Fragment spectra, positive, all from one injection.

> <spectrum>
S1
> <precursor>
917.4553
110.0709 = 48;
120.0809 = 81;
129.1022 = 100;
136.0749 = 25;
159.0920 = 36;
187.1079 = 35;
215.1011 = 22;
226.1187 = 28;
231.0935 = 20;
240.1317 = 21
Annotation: No confident formula. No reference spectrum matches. Retention time: 6.5 min.

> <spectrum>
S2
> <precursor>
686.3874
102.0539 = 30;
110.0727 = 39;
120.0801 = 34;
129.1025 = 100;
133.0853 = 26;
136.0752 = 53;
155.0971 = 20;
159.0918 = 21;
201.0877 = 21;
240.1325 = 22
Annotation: Low-mass fragments fit 102.0539 C4H8NO2+. No confident formula. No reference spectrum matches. Retention time: 6.5 min.

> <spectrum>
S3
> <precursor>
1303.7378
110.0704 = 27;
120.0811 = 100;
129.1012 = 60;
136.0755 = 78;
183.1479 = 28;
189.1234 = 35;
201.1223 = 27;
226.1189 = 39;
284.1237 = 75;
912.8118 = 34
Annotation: No confident formula. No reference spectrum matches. Retention time: 6.5 min.

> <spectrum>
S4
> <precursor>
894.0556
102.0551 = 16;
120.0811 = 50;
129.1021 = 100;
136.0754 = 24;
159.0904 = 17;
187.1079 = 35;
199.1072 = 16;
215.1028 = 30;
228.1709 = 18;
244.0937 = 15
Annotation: Low-mass fragments fit 102.0551 C4H8NO2+. No confident formula. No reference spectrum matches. Retention time: 6.5 min.

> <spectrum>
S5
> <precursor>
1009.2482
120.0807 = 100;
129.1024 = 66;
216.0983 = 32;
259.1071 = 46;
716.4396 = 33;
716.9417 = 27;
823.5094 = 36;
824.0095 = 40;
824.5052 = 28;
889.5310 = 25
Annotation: No confident formula. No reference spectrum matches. Retention time: 6.5 min.

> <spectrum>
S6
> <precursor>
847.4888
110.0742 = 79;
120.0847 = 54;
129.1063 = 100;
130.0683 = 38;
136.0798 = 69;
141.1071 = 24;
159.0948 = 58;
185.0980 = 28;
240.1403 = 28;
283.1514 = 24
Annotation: No confident formula. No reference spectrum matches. Retention time: 6.7 min.

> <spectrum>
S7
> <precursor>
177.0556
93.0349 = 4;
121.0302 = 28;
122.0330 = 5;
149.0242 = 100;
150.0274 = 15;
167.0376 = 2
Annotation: Ion formula probably C10H9O3+. This scan alone may not settle the call. Retention time: 6.7 min.
Ranked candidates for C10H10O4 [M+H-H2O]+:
Monoethyl phthalate, CCOC(=O)c1ccccc1C(=O)O: 43%
something else: 57%
Peaks:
149.0242: C8H5O3+ loss of C2H4

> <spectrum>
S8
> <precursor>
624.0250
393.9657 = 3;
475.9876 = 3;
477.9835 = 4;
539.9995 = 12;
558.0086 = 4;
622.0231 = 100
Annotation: Reads as inorganic or metal-containing ion. This scan alone may not settle the call. Retention time: 6.8 min.

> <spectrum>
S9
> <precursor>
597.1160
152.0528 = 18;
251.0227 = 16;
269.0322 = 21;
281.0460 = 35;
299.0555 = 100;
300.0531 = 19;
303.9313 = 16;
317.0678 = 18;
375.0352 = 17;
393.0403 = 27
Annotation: No confident formula. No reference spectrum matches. Retention time: 6.8 min.

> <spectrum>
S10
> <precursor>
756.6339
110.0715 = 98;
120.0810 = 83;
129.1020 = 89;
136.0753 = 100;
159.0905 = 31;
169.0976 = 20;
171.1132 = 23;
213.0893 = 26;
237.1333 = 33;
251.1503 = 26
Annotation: No confident formula. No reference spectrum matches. Retention time: 6.8 min.

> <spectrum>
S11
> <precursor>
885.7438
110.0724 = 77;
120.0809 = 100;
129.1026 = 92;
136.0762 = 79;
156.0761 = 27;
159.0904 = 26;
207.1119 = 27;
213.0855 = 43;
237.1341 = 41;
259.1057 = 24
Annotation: Low-mass fragments fit 136.0762 C8H10NO+. No confident formula. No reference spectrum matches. Retention time: 6.9 min.

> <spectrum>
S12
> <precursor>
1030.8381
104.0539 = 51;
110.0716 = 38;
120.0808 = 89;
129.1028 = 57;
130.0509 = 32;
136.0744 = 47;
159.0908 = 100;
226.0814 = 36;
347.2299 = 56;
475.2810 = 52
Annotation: No confident formula. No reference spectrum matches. Retention time: 6.9 min.

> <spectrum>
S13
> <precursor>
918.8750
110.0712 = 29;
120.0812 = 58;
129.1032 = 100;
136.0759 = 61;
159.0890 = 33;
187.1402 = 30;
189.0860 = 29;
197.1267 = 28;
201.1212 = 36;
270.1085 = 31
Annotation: No confident formula. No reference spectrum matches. Retention time: 7.0 min.

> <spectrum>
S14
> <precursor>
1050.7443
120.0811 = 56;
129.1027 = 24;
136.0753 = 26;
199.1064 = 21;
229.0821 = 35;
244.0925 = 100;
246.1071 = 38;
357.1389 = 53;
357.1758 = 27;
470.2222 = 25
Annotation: No confident formula. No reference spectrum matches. Retention time: 7.0 min.

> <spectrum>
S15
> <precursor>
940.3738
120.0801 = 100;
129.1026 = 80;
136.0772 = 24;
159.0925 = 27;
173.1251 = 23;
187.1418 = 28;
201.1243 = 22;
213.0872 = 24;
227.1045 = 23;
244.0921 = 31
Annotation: No confident formula. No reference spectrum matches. Retention time: 7.0 min.

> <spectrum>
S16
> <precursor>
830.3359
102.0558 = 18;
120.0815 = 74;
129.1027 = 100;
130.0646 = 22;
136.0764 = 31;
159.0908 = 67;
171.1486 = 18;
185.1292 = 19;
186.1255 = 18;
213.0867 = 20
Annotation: Low-mass fragments fit 136.0764 C8H10NO+, 130.0646 C9H8N+, 102.0558 C4H8NO2+. No confident formula. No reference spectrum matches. Retention time: 7.0 min.

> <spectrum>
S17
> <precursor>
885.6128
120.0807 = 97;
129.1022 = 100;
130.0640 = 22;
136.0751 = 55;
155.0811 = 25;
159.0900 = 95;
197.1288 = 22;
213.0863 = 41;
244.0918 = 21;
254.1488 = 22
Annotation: No confident formula. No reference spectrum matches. Retention time: 7.0 min.

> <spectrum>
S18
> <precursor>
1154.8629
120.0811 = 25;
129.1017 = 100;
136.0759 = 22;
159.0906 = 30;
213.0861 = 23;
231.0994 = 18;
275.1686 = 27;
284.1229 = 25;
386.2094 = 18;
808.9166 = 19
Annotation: No confident formula. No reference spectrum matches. Retention time: 7.0 min.

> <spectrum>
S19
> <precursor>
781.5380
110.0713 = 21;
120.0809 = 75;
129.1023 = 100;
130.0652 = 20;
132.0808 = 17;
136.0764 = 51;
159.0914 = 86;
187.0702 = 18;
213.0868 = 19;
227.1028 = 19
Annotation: Low-mass fragments fit 136.0764 C8H10NO+, 132.0808 C9H10N+, 130.0652 C9H8N+. No confident formula. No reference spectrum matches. Retention time: 7.0 min.

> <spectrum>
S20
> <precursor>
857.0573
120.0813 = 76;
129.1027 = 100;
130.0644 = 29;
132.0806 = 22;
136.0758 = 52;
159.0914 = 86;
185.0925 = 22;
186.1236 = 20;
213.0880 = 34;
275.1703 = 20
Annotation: Low-mass fragments fit 132.0806 C9H10N+, 130.0644 C9H8N+. No confident formula. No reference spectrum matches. Retention time: 7.0 min.

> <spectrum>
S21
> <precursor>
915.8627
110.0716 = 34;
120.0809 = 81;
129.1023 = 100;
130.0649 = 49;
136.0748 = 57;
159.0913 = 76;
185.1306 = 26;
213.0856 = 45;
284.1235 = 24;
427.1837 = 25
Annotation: Low-mass fragments fit 159.0913 C10H11N2+, 130.0649 C9H8N+. No confident formula. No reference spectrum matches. Retention time: 7.0 min.

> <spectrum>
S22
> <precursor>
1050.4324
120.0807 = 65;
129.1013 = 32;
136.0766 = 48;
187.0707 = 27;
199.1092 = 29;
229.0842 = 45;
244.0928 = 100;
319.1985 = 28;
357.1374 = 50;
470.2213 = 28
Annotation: Low-mass fragments fit 136.0766 C8H10NO+. No confident formula. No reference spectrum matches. Retention time: 7.1 min.

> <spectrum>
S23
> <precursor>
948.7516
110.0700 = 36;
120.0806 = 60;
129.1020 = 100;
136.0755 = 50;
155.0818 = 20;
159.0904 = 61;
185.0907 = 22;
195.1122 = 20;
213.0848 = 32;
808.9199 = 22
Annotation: No confident formula. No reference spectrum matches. Retention time: 7.1 min.

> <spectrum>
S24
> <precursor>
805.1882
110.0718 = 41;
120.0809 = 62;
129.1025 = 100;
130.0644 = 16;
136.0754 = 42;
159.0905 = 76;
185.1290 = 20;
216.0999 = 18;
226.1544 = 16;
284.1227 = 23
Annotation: Low-mass fragments fit 130.0644 C9H8N+. No confident formula. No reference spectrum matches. Retention time: 7.1 min.

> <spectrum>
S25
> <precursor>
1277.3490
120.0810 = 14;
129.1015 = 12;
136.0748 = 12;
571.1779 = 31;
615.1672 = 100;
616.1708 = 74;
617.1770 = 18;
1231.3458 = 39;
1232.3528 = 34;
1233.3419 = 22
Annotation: Losses from the precursor: CH2O2 to 1231.3458. No confident formula. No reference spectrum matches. Retention time: 7.3 min.

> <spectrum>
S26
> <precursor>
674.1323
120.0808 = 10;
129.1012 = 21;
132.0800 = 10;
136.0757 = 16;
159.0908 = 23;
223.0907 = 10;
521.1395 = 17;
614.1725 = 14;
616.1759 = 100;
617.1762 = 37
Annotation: No confident formula. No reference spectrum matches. Retention time: 7.3 min.

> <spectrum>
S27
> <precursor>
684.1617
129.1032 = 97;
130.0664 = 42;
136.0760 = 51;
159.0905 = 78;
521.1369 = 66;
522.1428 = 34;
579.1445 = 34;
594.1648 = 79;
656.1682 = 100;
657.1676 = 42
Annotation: Losses from the precursor: CO to 656.1682. Low-mass fragments fit 136.0760 C8H10NO+. No confident formula. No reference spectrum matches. Retention time: 7.3 min.

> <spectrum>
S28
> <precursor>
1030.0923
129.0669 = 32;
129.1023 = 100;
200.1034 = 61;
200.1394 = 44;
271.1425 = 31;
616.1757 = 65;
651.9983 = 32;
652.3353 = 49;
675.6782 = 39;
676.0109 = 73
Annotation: No confident formula. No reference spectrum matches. Retention time: 7.3 min.

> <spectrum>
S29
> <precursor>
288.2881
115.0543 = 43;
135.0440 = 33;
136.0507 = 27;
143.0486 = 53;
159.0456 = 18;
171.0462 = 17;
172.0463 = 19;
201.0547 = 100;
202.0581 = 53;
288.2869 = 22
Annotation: Composition C17H38NO2+; not identified further. This scan alone may not settle the call. Some main peaks are unassigned, so the spectrum may be mixed. Retention time: 7.3 min.

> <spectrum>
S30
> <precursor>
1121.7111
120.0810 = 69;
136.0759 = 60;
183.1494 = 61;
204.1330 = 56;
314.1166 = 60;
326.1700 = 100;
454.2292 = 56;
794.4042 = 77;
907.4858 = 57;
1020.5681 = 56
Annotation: No confident formula. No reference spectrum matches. Retention time: 7.4 min.

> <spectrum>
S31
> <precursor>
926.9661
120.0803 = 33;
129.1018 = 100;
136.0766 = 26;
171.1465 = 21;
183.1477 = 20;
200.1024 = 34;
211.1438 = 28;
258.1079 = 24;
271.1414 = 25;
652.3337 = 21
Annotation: Low-mass fragments fit 136.0766 C8H10NO+. No confident formula. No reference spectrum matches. Retention time: 7.4 min.

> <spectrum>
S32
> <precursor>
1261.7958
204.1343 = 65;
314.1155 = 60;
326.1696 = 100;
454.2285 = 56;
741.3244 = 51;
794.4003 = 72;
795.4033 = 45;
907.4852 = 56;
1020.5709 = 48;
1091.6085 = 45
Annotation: No confident formula. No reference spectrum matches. Retention time: 7.4 min.

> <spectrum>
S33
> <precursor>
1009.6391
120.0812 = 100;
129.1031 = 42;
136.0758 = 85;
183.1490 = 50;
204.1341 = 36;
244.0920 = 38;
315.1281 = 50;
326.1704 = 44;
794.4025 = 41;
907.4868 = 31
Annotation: No confident formula. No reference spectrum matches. Retention time: 7.5 min.

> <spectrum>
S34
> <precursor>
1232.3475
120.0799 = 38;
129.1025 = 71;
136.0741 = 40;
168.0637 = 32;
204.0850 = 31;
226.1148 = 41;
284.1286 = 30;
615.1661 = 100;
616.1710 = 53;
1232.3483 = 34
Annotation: No confident formula. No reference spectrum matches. Retention time: 7.5 min.

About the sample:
Sample origin: Homo sapiens
Instrument: maXis
This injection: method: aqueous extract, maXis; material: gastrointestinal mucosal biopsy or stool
Dataset: Human dataset
